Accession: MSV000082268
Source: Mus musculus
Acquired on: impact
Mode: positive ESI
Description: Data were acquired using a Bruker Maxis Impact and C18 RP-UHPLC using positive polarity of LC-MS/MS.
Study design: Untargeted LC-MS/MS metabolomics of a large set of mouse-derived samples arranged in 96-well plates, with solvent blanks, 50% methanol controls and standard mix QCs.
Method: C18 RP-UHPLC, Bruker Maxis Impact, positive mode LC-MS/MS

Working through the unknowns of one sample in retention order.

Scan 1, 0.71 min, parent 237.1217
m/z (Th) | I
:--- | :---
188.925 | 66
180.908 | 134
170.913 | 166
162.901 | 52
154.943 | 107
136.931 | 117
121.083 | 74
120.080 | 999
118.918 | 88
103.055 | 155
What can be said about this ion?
C12H17N2O3+; most likely C12H16N2O3 as [M+H]+. No structure assigned. This scan alone may not settle the call.
Assigned peaks: m/z 103.055 C8H7+; m/z 120.080 C8H10N+

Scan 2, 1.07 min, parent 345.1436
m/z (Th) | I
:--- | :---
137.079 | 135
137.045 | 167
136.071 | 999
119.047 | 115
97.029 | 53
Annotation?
[M+H]+ of C18H20N2O5; a weak lead is Tyr-Tyr, NC(Cc1ccc(O)cc1)C(=O)NC(Cc1ccc(O)cc1)C(=O)O or something close to it.
Assigned peaks: m/z 97.029 C5H5O2+; m/z 137.079 C5H13O4+
Candidates for C18H20N2O5 [M+H]+, with the chance of each: Tyr-Tyr, NC(Cc1ccc(O)cc1)C(=O)NC(Cc1ccc(O)cc1)C(=O)O: 67%; something else: 33%

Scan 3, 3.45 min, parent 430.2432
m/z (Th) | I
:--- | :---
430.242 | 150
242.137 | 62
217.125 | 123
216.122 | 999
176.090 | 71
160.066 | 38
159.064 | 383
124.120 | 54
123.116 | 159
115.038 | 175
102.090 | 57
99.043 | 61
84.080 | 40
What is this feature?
Likely COC(=O)CCC(=O)OCCN1C(C)(C)CC(OC(=O)CCC(=O)OC)CC1(C)C (C21H35NO8, [M+H]+).
Assigned peaks: m/z 84.080 C5H10N+ tetrahydropyridinium (piperidine type); m/z 99.043 C5H7O2+; m/z 102.090 C5H12NO+; m/z 115.038 C5H7O3+ (piece *C(=O)CCC(=O)OC); m/z 123.116 C9H15+; m/z 159.064 C7H11O4+ (piece *CCOC(=O)CCC(=O)OC); m/z 176.090 C7H14NO4+; m/z 216.122 C10H18NO4+; m/z 242.137 C12H20NO4+; m/z 430.242 C21H36NO8+ precursor
Candidates for C21H35NO8 [M+H]+, with the chance of each: COC(=O)CCC(=O)OCCN1C(C)(C)CC(OC(=O)CCC(=O)OC)CC1(C)C: 78%; something else: 22%

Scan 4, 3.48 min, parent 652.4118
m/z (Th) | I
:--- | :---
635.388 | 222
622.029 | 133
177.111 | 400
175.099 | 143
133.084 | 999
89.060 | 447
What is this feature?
Likely HO-PEG14-OH, OCCOCCOCCOCCOCCOCCOCCOCCOCCOCCOCCOCCOCCOCCO (C28H58O15, [M+NH4]+).
Assigned peaks: m/z 89.060 C4H9O2+ (piece *CCOCCO); m/z 133.084 C6H13O3+ (piece *CCOCCOCCO); m/z 177.111 C8H17O4+ (piece *CCOCCOCCOCCO)
Candidates for C28H58O15 [M+NH4]+, with the chance of each: HO-PEG14-OH, OCCOCCOCCOCCOCCOCCOCCOCCOCCOCCOCCOCCOCCOCCO: 84%; something else: 16%

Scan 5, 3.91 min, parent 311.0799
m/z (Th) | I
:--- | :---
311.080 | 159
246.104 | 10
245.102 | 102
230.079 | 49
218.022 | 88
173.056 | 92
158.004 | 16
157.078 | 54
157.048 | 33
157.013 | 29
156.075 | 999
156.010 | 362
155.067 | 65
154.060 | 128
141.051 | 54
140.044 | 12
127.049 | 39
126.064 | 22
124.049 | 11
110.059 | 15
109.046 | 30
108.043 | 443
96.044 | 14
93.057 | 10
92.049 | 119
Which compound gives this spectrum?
Likely Sulfadimethoxine, COc1cc(NS(=O)(=O)c2ccc(N)cc2)nc(OC)n1 (C12H14N4O4S, [M+H]+).
Assigned peaks: m/z 92.049 C6H6N+ (piece *c1ccc(N)cc1); m/z 108.043 C6H6NO+; m/z 154.060 C6H8N3O2+ (piece *Nc1cc(OC)nc(OC)n1); m/z 156.010 C6H6NO2S+ (piece *S(=O)(=O)c1ccc(N)cc1); m/z 156.075 C6H10N3O2+ (piece *Nc1cc(OC)nc(OC)n1); m/z 173.056 C6H9N2O4+; m/z 218.022 C6H8N3O4S+ (piece *S(=O)(=O)Nc1cc(OC)nc(OC)n1); m/z 245.102 C12H13N4O2+ loss of H2O2S; m/z 311.080 C12H15N4O4S+ precursor
Candidates for C12H14N4O4S [M+H]+, with the chance of each: Sulfadimethoxine, COc1cc(NS(=O)(=O)c2ccc(N)cc2)nc(OC)n1: 79%; sulphamoprine, COc1cc(OC)nc(NS(=O)(=O)c2ccc(N)cc2)n1: 9%; Sulfadoxine, COc1ncnc(NS(=O)(=O)c2ccc(N)cc2)c1OC: 5%; something else: 7%

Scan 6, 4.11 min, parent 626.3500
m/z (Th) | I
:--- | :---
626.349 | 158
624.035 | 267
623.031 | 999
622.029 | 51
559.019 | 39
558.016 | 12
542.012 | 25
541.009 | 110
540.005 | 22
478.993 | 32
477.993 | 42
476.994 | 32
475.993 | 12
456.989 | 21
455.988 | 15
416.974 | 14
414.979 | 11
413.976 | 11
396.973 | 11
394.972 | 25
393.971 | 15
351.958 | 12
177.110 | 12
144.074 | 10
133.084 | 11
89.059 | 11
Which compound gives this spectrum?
Tentative composition C32H52NO11+. This scan alone may not settle the call. Much of the strong signal is not assigned to this ion.

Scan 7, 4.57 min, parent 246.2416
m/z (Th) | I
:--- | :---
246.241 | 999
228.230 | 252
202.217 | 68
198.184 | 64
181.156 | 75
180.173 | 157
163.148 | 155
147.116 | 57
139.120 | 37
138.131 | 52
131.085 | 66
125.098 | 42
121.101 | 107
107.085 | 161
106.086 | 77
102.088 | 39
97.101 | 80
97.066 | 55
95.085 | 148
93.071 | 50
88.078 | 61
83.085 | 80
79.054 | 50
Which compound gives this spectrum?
C14H32NO2+; most likely C14H31NO2 as [M+H]+. No structure assigned.
Assigned peaks: m/z 79.054 C6H7+; m/z 83.085 C6H11+; m/z 93.071 C7H9+; m/z 95.085 C7H11+; m/z 97.066 C6H9O+; m/z 97.101 C7H13+; m/z 106.086 C4H12NO2+; m/z 107.085 C8H11+; m/z 121.101 C9H13+; m/z 180.173 C12H22N+ loss of C2H10O2; m/z 198.184 C12H24NO+ loss of C2H8O; m/z 202.217 C12H28NO+ loss of C2H4O; m/z 228.230 C14H30NO+ loss of H2O; m/z 246.241 C14H32NO2+ precursor

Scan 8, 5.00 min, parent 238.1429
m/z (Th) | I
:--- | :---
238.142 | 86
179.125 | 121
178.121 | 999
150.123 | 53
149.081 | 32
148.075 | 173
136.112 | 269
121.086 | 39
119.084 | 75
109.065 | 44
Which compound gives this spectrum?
C13H20NO3+; most likely C13H19NO3 as [M+H]+. No structure assigned.
Assigned peaks: m/z 109.065 C7H9O+; m/z 119.084 C9H11+; m/z 136.112 C9H14N+; m/z 148.075 C9H10NO+ loss of C4H10O2; m/z 178.121 C11H16NO+ loss of C2H4O2; m/z 238.142 C13H20NO3+ precursor

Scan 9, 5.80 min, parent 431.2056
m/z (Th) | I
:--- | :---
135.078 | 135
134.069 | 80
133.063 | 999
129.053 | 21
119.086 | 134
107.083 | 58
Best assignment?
C24H31O7+; most likely C24H30O7 as [M+H]+. No structure assigned.
Assigned peaks: m/z 119.086 C9H11+; m/z 133.063 C9H9O+; m/z 135.078 C9H11O+

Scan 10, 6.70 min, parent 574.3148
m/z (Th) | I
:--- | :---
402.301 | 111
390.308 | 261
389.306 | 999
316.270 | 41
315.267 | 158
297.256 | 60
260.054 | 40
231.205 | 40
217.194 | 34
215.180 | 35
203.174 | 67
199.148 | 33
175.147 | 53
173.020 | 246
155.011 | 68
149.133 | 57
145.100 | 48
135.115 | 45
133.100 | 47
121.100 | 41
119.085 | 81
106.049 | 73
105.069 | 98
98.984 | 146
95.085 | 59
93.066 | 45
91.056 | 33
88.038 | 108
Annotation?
Tentatively the lipid LPS 22:4 (C28H48NO9P, [M+H]+).
Assigned peaks: m/z 88.038 C3H6NO2+; m/z 95.085 C7H11+; m/z 98.984 H4O4P+; m/z 105.069 C8H9+; m/z 106.049 C3H8NO3+; m/z 119.085 C9H11+; m/z 121.100 C9H13+; m/z 133.100 C10H13+; m/z 135.115 C10H15+; m/z 145.100 C11H13+; m/z 149.133 C11H17+; m/z 173.020 C3H10O6P+; m/z 175.147 C13H19+; m/z 260.054 C13H10NO5+; m/z 297.256 C22H33+; m/z 315.267 C22H35O+; m/z 389.306 C25H41O3+

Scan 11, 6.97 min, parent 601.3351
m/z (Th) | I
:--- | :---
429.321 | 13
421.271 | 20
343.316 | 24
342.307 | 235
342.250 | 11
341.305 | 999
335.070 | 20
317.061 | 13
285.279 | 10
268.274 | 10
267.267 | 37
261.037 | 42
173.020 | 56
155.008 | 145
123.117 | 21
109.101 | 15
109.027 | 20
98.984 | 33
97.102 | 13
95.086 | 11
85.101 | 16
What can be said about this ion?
Probably LPI 18:0, C27H53O12P, as [M+H]+.
Assigned peaks: m/z 155.008 C3H8O5P+; m/z 173.020 C3H10O6P+; m/z 341.305 C21H41O3+

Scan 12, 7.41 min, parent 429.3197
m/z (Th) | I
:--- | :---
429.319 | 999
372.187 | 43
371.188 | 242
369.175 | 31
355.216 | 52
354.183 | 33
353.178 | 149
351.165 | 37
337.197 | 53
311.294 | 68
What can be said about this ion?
Tentative composition C24H45O6+. This scan alone may not settle the call.

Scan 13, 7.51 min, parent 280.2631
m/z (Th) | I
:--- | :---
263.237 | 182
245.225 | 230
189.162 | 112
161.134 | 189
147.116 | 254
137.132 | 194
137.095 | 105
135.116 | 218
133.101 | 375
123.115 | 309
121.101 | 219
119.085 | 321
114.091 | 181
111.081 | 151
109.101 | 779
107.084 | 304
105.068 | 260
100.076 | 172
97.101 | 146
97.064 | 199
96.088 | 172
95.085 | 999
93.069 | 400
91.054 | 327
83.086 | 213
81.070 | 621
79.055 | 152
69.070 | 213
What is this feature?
The ion is C18H34NO+.
Assigned peaks: m/z 69.070 C5H9+; m/z 79.055 C6H7+; m/z 81.070 C6H9+; m/z 83.086 C6H11+; m/z 91.054 C7H7+; m/z 93.069 C7H9+; m/z 95.085 C7H11+; m/z 97.064 C6H9O+; m/z 97.101 C7H13+; m/z 100.076 C5H10NO+; m/z 105.068 C8H9+; m/z 107.084 C8H11+; m/z 109.101 C8H13+; m/z 111.081 C7H11O+; m/z 114.091 C6H12NO+; m/z 119.085 C9H11+; m/z 121.101 C9H13+; m/z 123.115 C9H15+; m/z 133.101 C10H13+; m/z 135.116 C10H15+; m/z 137.095 C9H13O+; m/z 137.132 C10H17+; m/z 147.116 C11H15+; m/z 245.225 C18H29+ loss of H2O + NH3; m/z 263.237 C18H31O+ loss of NH3

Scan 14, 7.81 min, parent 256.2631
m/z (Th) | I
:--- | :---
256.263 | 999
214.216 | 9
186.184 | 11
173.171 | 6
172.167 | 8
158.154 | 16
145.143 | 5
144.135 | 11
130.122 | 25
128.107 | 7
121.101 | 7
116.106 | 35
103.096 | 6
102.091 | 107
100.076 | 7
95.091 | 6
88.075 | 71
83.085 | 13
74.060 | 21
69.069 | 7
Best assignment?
Likely Palmitamide, CCCCCCCCCCCCCCCC(N)=O or a close isomer (C16H33NO, [M+H]+). Class: Fatty Acyls.
Assigned peaks: m/z 69.069 C5H9+; m/z 74.060 C3H8NO+; m/z 83.085 C6H11+; m/z 88.075 C4H10NO+; m/z 100.076 C5H10NO+; m/z 102.091 C5H12NO+; m/z 116.106 C6H14NO+; m/z 121.101 C9H13+; m/z 128.107 C7H14NO+; m/z 130.122 C7H16NO+; m/z 158.154 C9H20NO+ loss of C7H14; m/z 186.184 C11H24NO+ loss of C5H10; m/z 214.216 C13H28NO+ loss of C3H6; m/z 256.263 C16H34NO+ precursor
Candidates for C16H33NO [M+H]+, with the chance of each: Palmitamide, CCCCCCCCCCCCCCCC(N)=O: 74%; something else: 26%

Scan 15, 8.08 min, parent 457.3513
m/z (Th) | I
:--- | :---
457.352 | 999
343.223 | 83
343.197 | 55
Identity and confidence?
The ion is C24H50NaO6+. Another ion of the same compound would help confirm this.
